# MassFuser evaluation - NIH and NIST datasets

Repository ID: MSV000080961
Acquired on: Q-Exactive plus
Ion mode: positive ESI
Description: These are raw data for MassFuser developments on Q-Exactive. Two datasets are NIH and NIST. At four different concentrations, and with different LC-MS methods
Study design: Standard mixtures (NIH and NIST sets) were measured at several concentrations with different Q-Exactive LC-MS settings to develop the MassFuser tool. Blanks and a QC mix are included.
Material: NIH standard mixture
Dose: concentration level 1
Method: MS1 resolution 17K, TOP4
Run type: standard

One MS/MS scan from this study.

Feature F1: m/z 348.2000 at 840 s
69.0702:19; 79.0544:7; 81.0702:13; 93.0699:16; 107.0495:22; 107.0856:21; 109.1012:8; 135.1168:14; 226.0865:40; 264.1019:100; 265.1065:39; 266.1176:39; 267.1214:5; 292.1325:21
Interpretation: Likely calcium adduct ion: CaC14H34N3O2S+.
